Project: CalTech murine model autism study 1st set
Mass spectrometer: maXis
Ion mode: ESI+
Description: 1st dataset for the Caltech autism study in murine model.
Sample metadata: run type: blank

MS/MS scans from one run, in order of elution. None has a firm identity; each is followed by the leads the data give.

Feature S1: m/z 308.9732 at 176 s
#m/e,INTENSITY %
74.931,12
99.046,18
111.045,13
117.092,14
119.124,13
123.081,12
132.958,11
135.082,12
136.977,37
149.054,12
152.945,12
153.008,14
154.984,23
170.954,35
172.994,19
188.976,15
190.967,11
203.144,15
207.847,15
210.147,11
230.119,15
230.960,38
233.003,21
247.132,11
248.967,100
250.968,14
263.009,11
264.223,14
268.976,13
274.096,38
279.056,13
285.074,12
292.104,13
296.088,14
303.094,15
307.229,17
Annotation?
No annotation.

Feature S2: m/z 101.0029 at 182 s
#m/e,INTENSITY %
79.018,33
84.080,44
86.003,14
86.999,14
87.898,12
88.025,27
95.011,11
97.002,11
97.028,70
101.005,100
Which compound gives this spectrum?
Unassigned.

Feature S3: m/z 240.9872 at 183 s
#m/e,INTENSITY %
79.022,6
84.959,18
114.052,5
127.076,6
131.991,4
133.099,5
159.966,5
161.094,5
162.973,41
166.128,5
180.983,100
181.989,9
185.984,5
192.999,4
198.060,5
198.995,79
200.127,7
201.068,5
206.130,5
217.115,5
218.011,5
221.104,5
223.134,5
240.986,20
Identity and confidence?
Reads as inorganic or metal-containing ion.

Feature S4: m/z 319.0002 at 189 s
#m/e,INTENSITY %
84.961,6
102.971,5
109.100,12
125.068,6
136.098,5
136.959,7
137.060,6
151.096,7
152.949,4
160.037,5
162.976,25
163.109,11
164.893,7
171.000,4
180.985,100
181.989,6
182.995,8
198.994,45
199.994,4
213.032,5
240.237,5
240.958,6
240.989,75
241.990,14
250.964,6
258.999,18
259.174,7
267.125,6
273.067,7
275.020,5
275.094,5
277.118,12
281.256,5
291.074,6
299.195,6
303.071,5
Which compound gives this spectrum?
Probably not a sample metabolite as such: iron adduct ion, FeC6H17NO8S+.

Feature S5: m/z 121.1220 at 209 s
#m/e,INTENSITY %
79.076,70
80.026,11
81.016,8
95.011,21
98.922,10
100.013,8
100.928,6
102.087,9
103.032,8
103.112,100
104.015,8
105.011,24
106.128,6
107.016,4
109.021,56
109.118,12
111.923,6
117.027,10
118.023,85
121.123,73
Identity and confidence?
Losses from the precursor: H2O to 103.112. Low-mass fragments fit 103.112 C6H15O+.

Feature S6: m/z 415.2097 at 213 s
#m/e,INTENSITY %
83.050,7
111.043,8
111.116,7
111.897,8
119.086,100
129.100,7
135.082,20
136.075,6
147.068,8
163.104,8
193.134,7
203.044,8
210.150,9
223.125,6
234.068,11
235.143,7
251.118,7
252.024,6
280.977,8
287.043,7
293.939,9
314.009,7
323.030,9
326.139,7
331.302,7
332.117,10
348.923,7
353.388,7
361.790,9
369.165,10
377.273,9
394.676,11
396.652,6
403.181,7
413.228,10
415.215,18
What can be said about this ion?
Tentative composition C24H31O6+. A better scan would help confirm this.
Peak assignments: 83.050 C5H7O+ | 111.043 C6H7O2+ | 111.116 C8H15+ | 119.086 C9H11+

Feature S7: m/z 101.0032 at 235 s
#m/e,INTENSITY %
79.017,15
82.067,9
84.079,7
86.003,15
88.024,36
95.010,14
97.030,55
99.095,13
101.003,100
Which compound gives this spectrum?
No confident match or formula.

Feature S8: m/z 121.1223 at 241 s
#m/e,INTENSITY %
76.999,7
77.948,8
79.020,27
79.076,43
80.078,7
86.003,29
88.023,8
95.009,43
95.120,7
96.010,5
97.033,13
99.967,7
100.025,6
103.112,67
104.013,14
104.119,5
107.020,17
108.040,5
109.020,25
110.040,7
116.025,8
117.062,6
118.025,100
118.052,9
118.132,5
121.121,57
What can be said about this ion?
Losses from the precursor: H2O to 103.112, C3H6 to 79.076. Low-mass fragments fit 103.112 C6H15O+.

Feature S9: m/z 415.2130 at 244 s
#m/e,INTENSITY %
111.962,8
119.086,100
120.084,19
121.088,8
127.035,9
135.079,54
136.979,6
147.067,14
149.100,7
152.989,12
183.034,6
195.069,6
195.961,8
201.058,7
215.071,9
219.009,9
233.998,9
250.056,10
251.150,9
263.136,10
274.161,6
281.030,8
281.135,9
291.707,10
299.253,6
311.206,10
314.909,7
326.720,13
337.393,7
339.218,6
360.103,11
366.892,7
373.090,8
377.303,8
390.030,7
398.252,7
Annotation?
C24H31O6+; most likely C24H30O6 as [M+H]+. No structure assigned. A better scan would help confirm this.
Peak assignments: 119.086 C9H11+ | 135.079 C9H11O+ | 215.071 C13H11O3+

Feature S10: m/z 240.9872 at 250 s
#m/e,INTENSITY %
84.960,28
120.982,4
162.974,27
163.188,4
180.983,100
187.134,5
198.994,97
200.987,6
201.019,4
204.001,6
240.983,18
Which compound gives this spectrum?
Reads as inorganic or metal-containing ion.

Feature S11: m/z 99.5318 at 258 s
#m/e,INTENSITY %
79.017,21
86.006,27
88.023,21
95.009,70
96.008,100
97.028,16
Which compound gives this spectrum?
No annotation.

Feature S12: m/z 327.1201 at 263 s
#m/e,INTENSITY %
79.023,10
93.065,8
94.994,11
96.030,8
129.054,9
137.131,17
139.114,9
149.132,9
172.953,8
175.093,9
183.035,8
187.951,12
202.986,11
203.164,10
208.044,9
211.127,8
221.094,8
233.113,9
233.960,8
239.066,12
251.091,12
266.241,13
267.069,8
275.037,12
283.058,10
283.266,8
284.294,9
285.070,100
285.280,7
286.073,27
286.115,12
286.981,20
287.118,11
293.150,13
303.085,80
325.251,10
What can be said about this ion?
Tentative composition C17H20NaO5+. Much of the strong signal is not assigned to this ion.

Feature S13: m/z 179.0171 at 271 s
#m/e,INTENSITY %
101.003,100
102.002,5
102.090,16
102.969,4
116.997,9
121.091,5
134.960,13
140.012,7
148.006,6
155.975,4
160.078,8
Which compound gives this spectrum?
Tentative composition C4H12NaO2S2+. A better scan would help confirm this.
Peak assignments: 101.003 C2H6NaOS+ loss of C2H6OS | 116.997 C2H6NaO2S+ loss of C2H6S

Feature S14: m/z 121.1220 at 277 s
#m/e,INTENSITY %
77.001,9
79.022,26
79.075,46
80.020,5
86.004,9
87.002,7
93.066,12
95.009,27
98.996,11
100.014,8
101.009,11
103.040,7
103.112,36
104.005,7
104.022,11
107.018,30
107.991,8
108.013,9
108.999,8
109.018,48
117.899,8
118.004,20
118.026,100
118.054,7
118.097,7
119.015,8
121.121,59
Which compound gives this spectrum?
Losses from the precursor: C3H6 to 79.075. Low-mass fragments fit 103.112 C6H15O+.

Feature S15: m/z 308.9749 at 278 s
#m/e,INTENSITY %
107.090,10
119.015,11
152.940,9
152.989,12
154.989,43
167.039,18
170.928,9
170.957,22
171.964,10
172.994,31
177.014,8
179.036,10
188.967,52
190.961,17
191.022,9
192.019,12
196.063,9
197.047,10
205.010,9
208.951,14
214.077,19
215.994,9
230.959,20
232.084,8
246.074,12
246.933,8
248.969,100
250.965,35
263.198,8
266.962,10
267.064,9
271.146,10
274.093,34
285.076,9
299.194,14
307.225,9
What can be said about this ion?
Unassigned.

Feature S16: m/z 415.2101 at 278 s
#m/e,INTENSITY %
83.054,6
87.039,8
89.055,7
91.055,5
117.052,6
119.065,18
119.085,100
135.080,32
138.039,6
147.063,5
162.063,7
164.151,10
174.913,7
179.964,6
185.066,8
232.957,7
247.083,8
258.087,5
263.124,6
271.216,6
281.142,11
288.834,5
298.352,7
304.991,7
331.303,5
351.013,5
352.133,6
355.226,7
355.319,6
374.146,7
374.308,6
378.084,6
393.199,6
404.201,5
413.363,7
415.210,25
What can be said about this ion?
Tentative composition C24H31O6+.
Chance of each structure: Dimethyldibenzylidene sorbitol, Cc1ccc(C2OC3COC(c4ccc(C)c(C)c4)OC3C(C(O)CO)O2)cc1C as [M+H]+: 0.18 | CCc1ccc(C2OC3COC(c4ccc(CC)cc4)OC3C(C(O)CO)O2)cc1 as [M+H]+: 0.09 | Schizandrin, COc1cc2c(c(OC)c1OC)-c1c(cc(OC)c(OC)c1OC)CC(C)(O)C(C)C2 as [M+H-H2O]+: 0.05 | Cc1ccc(C2OC3COC(c4ccc(C)cc4C)OC3C(C(O)CO)O2)c(C)c1 as [M+H]+: 0.04 | other: 0.64
Peak assignments: 91.055 C7H7+ | 119.085 C9H11+ | 135.080 C9H11O+ | 415.210 precursor
